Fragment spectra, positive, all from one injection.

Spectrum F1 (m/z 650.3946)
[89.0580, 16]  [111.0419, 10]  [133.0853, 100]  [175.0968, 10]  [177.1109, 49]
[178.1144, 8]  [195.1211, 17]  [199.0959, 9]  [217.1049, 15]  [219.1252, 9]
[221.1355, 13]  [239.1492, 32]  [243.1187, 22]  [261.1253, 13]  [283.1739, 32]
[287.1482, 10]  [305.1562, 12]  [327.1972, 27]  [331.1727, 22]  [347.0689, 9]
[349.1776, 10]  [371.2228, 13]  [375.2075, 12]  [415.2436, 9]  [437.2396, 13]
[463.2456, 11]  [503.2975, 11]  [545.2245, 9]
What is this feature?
Best ion formula, uncertain: C28H60NO15+. A better scan would help confirm this. Retention time: 3.9 min.
Peaks:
89.0580: C4H9O2+
133.0853: C6H13O3+
175.0968: C8H15O4+
177.1109: C8H17O4+
195.1211: C8H19O5+
199.0959: C10H15O4+
217.1049: C10H17O5+
221.1355: C10H21O5+
239.1492: C10H23O6+
261.1253: C19H17O+
283.1739: C12H27O7+
287.1482: C14H23O6+
305.1562: C14H25O7+
331.1727: C16H27O7+
349.1776: C23H25O3+
371.2228: C16H35O9+

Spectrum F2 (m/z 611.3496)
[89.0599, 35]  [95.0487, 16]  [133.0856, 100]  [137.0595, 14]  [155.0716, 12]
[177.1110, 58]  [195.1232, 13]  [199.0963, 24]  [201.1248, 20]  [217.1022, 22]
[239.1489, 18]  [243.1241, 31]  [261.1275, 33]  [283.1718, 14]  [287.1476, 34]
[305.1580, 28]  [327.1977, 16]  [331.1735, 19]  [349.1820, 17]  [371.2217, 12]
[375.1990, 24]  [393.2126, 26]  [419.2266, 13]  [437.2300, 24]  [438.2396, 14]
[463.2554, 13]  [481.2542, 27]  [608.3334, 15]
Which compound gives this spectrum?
Fragments with one fitting formula: 89.0599 C4H9O2+. Commonly read as 89.0599 (polyethylene glycol unit), though other structures fit. Retention time: 3.9 min.

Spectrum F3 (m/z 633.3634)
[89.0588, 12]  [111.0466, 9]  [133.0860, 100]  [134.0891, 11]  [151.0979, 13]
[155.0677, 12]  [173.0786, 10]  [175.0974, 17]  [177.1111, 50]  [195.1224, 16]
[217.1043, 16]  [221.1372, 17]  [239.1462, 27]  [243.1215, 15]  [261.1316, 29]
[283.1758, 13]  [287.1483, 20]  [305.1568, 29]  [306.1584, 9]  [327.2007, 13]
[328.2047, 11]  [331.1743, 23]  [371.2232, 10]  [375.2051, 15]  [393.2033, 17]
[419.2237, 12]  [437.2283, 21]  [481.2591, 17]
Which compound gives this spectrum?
Fragments with one fitting formula: 89.0588 C4H9O2+. Retention time: 3.9 min.

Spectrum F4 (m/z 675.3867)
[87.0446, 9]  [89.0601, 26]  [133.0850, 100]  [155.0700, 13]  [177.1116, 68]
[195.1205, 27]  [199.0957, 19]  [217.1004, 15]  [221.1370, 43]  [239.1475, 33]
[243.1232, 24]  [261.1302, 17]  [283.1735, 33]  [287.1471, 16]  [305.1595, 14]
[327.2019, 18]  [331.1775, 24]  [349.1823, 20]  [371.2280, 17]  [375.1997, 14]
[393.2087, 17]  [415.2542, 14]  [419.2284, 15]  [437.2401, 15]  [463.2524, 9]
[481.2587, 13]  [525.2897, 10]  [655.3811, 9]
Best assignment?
Fragments with one fitting formula: 89.0601 C4H9O2+, 87.0446 C4H7O2+. Commonly read as 89.0601 (polyethylene glycol unit), though other structures fit. Retention time: 4.0 min.

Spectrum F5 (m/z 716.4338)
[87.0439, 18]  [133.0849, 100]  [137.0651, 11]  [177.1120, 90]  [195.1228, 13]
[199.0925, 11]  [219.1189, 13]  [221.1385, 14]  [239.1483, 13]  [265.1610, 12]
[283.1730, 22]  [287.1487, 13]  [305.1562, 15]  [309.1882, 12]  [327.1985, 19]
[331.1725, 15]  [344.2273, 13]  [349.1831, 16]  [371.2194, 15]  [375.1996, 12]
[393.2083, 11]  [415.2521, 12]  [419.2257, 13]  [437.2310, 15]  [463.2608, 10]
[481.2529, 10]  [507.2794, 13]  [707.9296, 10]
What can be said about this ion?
Fragments with one fitting formula: 87.0439 C4H7O2+. Retention time: 4.0 min.

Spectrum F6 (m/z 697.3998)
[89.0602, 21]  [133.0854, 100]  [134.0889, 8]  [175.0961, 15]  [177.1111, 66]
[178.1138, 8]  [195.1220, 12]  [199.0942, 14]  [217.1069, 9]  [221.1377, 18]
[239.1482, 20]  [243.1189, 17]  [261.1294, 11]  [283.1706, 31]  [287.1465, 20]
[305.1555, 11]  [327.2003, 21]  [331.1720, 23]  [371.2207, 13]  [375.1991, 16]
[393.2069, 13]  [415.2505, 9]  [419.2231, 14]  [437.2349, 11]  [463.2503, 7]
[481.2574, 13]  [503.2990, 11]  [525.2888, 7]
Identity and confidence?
Best ion formula, uncertain: C33H61O15+. A better scan would help confirm this. Retention time: 4.0 min.
Peaks:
89.0602: C4H9O2+
133.0854: C6H13O3+
175.0961: C8H15O4+
177.1111: C8H17O4+
195.1220: C8H19O5+
199.0942: C10H15O4+
217.1069: C10H17O5+
221.1377: C10H21O5+
239.1482: C10H23O6+
287.1465: C14H23O6+
305.1555: C14H25O7+
327.2003: C14H31O8+
331.1720: C16H27O7+
371.2207: C23H31O4+
375.1991: C18H31O8+
393.2069: C18H33O9+
415.2505: C18H39O10+
419.2231: C20H35O9+
437.2349: C20H37O10+
463.2503: C22H39O10+
525.2888: C24H45O12+

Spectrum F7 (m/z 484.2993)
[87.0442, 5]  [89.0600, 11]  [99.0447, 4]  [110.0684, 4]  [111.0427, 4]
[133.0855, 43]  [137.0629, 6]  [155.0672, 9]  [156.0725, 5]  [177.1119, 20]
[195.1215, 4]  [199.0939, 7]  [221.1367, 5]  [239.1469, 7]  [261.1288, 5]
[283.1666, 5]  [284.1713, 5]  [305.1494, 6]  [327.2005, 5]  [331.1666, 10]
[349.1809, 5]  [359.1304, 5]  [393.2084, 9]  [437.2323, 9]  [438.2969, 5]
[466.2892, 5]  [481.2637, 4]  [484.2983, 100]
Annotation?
Precursor loses H2O to 466.2892, CH2O2 to 438.2969. Fragments with one fitting formula: 99.0447 C5H7O2+, 89.0600 C4H9O2+, 87.0442 C4H7O2+. Commonly read as 89.0600 (polyethylene glycol unit), though other structures fit. Retention time: 4.1 min.

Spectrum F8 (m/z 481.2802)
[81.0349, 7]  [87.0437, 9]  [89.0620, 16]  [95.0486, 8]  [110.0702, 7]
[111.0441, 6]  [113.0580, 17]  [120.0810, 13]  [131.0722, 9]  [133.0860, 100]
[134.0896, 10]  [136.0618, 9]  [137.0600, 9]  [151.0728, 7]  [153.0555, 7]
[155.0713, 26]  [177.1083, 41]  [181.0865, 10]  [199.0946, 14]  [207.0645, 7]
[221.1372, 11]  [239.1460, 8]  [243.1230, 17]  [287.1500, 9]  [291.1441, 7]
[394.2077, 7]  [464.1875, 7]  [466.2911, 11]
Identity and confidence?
Fragments with one fitting formula: 120.0810 C8H10N+, 87.0437 C4H7O2+. Retention time: 4.1 min.

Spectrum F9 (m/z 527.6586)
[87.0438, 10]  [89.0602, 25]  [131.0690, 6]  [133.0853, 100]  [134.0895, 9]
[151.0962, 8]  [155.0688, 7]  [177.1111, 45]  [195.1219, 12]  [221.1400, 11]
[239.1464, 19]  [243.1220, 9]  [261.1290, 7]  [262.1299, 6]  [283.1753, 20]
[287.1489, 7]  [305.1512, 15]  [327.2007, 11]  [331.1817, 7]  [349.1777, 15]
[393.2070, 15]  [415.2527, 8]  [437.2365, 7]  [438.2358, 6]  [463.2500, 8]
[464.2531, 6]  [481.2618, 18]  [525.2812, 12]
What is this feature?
Fragments with one fitting formula: 89.0602 C4H9O2+, 87.0438 C4H7O2+. Commonly read as 89.0602 (polyethylene glycol unit), though other structures fit. Retention time: 4.1 min.

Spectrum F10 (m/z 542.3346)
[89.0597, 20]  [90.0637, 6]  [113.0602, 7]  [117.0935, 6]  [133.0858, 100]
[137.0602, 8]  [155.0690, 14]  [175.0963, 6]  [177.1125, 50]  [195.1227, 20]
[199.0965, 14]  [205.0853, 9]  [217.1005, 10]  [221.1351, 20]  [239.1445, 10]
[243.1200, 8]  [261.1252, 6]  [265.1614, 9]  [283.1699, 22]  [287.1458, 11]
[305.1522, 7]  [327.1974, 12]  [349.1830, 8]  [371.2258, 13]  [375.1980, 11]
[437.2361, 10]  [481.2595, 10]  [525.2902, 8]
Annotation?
Fragments with one fitting formula: 113.0602 C6H9O2+, 89.0597 C4H9O2+. Commonly read as 89.0597 (polyethylene glycol unit), though other structures fit. Retention time: 4.1 min.

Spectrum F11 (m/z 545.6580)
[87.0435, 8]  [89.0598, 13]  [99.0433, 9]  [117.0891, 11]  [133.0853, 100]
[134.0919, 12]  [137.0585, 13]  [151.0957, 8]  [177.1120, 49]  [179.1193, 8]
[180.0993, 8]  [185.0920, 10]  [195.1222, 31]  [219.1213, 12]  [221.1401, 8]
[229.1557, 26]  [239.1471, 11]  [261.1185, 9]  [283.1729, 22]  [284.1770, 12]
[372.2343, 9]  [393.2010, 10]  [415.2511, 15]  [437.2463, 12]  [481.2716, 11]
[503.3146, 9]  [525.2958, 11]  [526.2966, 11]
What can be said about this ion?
Fragments with one fitting formula: 89.0598 C4H9O2+, 87.0435 C4H7O2+. Retention time: 4.2 min.

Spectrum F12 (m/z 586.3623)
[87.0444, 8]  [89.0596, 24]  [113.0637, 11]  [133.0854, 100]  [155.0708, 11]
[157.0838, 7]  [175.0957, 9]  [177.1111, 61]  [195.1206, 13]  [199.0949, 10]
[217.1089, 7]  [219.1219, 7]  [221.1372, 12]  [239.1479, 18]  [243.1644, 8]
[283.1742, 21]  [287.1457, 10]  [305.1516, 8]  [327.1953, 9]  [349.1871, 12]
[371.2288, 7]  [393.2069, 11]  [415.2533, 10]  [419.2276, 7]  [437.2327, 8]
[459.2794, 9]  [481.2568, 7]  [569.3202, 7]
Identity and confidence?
Fragments with one fitting formula: 89.0596 C4H9O2+, 87.0444 C4H7O2+. Commonly read as 89.0596 (polyethylene glycol unit), though other structures fit. Retention time: 4.2 min.

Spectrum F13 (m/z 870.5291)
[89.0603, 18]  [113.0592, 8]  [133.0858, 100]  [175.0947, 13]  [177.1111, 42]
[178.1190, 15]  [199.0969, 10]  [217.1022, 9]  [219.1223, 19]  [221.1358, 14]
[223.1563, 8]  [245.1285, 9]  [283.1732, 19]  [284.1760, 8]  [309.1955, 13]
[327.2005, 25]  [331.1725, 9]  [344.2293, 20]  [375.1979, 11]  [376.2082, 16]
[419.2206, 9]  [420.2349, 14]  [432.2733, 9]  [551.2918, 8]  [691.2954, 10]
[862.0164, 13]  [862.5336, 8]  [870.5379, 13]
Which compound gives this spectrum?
Fragments with one fitting formula: 89.0603 C4H9O2+. Commonly read as 89.0603 (polyethylene glycol unit), though other structures fit. Retention time: 4.2 min.

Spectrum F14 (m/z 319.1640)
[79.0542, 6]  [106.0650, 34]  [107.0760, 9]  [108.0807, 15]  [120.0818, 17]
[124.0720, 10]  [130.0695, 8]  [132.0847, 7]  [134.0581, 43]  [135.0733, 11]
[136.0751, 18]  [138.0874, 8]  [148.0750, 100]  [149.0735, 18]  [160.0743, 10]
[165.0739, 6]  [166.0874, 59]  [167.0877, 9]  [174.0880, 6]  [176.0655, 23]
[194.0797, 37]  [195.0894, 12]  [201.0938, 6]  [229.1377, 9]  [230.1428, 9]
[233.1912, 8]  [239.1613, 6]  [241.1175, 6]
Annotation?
C17H23N2O4+; most likely C17H22N2O4 as [M+H]+. No structure assigned. A better scan would help confirm this. Retention time: 4.2 min.
Peaks:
79.0542: C6H7+
106.0650: C7H8N+
108.0807: C7H10N+
134.0581: C8H8NO+
136.0751: C8H10NO+
148.0750: C9H10NO+
160.0743: C10H10NO+
194.0797: C10H12NO3+
241.1175: C11H17N2O4+ loss of C6H6

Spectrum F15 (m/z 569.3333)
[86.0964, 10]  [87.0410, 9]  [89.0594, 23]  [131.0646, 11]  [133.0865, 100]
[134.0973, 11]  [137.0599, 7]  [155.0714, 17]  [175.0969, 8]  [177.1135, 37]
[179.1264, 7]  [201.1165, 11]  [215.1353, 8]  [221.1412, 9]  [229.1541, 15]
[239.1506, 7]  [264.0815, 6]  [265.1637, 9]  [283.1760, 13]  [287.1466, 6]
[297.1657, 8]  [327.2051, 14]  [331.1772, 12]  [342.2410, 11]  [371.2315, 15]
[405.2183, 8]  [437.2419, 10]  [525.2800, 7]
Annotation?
Fragments with one fitting formula: 89.0594 C4H9O2+, 86.0964 C5H12N+. Commonly read as 89.0594 (polyethylene glycol unit), though other structures fit. Retention time: 4.2 min.

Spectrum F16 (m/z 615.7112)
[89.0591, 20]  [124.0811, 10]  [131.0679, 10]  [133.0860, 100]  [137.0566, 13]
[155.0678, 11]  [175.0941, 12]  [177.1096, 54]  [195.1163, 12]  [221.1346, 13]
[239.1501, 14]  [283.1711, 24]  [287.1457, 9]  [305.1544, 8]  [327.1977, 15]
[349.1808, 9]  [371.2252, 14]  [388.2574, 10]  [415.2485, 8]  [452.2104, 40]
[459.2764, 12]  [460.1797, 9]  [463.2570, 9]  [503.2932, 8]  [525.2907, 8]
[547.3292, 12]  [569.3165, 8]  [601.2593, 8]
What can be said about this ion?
Fragments with one fitting formula: 89.0591 C4H9O2+. Commonly read as 89.0591 (polyethylene glycol unit), though other structures fit. Retention time: 4.3 min.

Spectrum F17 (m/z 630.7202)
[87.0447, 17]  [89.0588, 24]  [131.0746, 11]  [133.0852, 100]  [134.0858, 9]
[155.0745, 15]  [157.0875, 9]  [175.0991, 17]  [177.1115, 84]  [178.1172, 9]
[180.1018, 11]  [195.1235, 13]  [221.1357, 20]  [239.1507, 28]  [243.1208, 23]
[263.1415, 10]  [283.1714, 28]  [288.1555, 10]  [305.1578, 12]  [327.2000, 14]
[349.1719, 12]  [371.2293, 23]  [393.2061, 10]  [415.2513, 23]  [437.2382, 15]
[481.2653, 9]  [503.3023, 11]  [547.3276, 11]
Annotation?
Fragments with one fitting formula: 89.0588 C4H9O2+, 87.0447 C4H7O2+. Commonly read as 89.0588 (polyethylene glycol unit), though other structures fit. Retention time: 4.3 min.

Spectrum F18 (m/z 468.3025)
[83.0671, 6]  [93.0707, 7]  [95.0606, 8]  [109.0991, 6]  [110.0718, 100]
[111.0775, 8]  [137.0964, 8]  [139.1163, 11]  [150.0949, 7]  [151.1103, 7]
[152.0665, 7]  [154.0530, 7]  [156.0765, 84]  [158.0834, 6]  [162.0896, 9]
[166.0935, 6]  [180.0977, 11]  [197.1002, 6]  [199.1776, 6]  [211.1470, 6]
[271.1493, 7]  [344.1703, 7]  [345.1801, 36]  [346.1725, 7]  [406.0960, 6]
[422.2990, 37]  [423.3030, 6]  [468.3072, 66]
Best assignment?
C24H42N3O6+; most likely C24H41N3O6 as [M+H]+. No structure assigned. A better scan would help confirm this. Retention time: 4.3 min.
Peaks:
93.0707: C7H9+
95.0606: C5H7N2+
137.0964: C9H13O+
151.1103: C10H15O+
152.0665: C3H10N3O4+
156.0765: C6H10N3O2+
162.0896: C10H12NO+
180.0977: C5H14N3O4+
197.1002: C7H17O6+
211.1470: C16H19+
422.2990: C23H40N3O4+ loss of CH2O2
468.3072: C24H42N3O6+ precursor

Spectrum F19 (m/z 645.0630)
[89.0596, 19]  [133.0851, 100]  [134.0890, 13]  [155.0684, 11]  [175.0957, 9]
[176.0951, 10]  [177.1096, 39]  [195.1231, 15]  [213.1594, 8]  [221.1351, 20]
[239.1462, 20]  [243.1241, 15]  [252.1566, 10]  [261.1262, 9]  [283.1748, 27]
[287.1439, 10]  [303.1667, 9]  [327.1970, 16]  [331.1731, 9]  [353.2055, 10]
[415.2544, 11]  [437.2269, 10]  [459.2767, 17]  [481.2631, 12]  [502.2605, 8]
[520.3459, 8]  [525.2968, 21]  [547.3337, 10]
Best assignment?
Fragments with one fitting formula: 89.0596 C4H9O2+. Commonly read as 89.0596 (polyethylene glycol unit), though other structures fit. Retention time: 4.3 min.

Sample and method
Listed for the study as a whole: Homo sapiens, Bacteria
Acquired on: Orbitrap Fusion
Preparation in this study: Fecal samples; TMT MS3 quantitative proteomics on Orbitrap Fusion; metabolomics by LC-MS/MS on Bruker Maxis qTOF.
Project: UC Severity Multiomics MSV000082094
Keywords: Ulcerative Colitis, Metaproteomics, Quantitative Proteomics
